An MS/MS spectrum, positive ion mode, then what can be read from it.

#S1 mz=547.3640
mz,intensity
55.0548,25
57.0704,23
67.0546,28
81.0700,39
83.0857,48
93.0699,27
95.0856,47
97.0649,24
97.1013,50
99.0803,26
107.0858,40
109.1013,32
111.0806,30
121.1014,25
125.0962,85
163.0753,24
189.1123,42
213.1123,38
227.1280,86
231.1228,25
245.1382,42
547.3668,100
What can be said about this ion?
Tentative composition C32H51O7+. Another ion of the same compound would help confirm this. Estimated probability 0.75. Observed at 3.9 min.
Peak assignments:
- 55.0548 C4H7+
- 57.0704 C4H9+
- 67.0546 C5H7+
- 81.0700 C6H9+
- 83.0857 C6H11+
- 93.0699 C7H9+
- 95.0856 C7H11+
- 97.0649 C6H9O+
- 97.1013 C7H13+
- 99.0803 C6H11O+
- 107.0858 C8H11+
- 109.1013 C8H13+
- 111.0806 C7H11O+
- 121.1014 C9H13+
- 163.0753 C10H11O2+
- 189.1123 C9H17O4+
- 213.1123 C11H17O4+
- 227.1280 C12H19O4+
- 231.1228 C11H19O5+
- 245.1382 C12H21O5+
- 547.3668 C32H51O7+ (precursor)

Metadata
Source: Homo sapiens
MS platform: Q Exactive
Study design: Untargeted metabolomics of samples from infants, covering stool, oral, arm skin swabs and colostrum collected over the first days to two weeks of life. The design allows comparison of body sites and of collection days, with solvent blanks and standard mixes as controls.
Sample: time: day 1; material: oral cavity swab; method: C18 reverse phase, positive ESI, Q Exactive; extract: ethanol-water (9:1)
Repository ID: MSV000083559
